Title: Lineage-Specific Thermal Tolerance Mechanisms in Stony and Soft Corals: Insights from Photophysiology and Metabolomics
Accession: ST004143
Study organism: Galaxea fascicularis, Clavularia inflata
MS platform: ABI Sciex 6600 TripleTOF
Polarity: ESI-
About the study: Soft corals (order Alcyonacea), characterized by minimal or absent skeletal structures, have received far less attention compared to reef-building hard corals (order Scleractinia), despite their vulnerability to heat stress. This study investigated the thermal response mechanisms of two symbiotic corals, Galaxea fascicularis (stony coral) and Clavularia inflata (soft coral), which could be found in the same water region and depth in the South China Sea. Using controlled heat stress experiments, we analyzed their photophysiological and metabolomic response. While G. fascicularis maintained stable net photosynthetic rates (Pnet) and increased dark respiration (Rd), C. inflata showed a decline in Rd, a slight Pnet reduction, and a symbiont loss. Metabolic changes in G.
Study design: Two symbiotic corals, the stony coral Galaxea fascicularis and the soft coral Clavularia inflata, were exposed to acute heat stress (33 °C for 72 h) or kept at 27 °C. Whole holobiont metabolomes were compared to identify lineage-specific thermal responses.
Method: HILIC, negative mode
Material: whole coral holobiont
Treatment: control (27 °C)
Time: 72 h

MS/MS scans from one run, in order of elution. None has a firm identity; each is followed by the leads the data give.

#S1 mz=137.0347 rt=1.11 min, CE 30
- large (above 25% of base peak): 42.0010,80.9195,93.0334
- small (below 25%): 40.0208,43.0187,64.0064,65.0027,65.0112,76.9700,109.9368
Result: Likely formula C6H6N2O2 ([M-H]-, ion C6H5N2O2-). Much of the strong signal is not assigned to this ion. The spectrum may be mixed.

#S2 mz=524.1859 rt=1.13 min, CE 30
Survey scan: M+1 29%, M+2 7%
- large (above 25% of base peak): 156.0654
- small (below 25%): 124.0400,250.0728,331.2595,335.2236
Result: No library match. Candidate ion formulas, none certain: C23H30N3O11- (91% of fragment height).

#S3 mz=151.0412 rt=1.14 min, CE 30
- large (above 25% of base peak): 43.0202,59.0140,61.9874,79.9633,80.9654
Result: Tentative composition C8H7O3-. Another ion of the same compound would help confirm this. Much of the strong signal is not assigned to this ion.

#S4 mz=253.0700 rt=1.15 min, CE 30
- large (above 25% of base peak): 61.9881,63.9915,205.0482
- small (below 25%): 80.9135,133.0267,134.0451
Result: Tentative composition C10H12F3O4-. Another ion of the same compound would help confirm this. Much of the strong signal is not assigned to this ion. The spectrum may be mixed.

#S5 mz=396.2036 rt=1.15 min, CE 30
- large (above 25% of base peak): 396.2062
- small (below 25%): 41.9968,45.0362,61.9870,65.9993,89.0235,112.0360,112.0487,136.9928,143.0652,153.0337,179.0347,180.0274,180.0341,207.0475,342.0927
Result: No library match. No formula scored well. By mass alone: 89.0235 C3H5O3-, 45.0362 C2H5O-. Commonly read as 89.0235 (lactate), though other structures fit. The spectrum may be mixed.

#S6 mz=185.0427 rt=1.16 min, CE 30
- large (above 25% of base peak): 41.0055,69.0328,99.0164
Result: Ion formula C8H9O5-; adduct and structure open. This scan alone may not settle the call. Much of the strong signal is not assigned to this ion.

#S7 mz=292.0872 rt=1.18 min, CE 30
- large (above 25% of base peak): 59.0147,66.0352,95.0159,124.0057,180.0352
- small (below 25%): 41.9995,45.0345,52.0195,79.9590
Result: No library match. Candidate ion formulas, none certain: C11H18NO6S- (100% of fragment height). By mass alone: 59.0147 C2H3O2-, 52.0195 C3H2N-, 45.0345 C2H5O-.

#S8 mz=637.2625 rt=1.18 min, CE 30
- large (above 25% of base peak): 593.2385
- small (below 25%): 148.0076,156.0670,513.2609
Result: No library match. Candidate ion formulas, none certain: C29H42N4O10P- (100% of fragment height). The spectrum may be mixed.

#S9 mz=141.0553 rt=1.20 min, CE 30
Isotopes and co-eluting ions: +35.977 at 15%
- large (above 25% of base peak): 41.0039 [C2HO- loss of C5H8O2],41.9990,55.0199 [C3H3O- loss of C4H6O2],59.0142 [C2H3O2- loss of C5H6O],65.9993,68.9978 [C3HO2- loss of C4H8O],78.9192,79.9569
- small (below 25%): 43.0201 [C2H3O- loss of C5H6O2],122.9826
Result: Tentative composition C7H9O3-.

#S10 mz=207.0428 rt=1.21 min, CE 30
- large (above 25% of base peak): 79.9566,150.0227 [C4H8NO3S- loss of C2H3NO]
- small (below 25%): 59.0135 [C2H3O2- loss of C4H8N2O2S],180.0316 [C5H10NO4S- loss of HCN]
Result: Likely formula C6H12N2O4S ([M-H]-, ion C6H11N2O4S-).

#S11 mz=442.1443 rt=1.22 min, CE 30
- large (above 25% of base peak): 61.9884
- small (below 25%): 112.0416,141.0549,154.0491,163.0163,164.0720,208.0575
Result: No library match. Candidate ion formulas, none certain: C22H24N3O5S- (100% of fragment height); C18H24N3O10- (100% of fragment height). By mass alone: 112.0416 C5H6NO2-.

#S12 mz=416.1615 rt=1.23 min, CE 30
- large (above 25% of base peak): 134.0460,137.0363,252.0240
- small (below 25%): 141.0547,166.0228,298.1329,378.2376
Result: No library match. Candidate ion formulas, none certain: C21H23FN3O5- (91% of fragment height). The spectrum may be mixed.

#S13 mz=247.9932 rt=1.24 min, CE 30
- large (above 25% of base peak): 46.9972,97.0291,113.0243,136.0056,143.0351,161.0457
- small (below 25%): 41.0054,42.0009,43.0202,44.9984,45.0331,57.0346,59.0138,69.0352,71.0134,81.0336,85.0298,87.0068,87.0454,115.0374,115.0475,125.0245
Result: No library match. No formula scored well. By mass alone: 87.0068 C3H3O3-, 71.0134 C3H3O2-, 45.0331 C2H5O-, 43.0202 C2H3O-. The spectrum may be mixed.

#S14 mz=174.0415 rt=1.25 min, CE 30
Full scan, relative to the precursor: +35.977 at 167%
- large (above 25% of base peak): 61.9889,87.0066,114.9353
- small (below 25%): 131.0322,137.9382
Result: Tentative composition C6H8NO5-. Much of the strong signal is not assigned to this ion.

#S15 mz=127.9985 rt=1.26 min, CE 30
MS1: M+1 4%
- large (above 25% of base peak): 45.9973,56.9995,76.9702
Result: Ion formula C4H2NO4-; adduct and structure open. Much of the strong signal is not assigned to this ion.
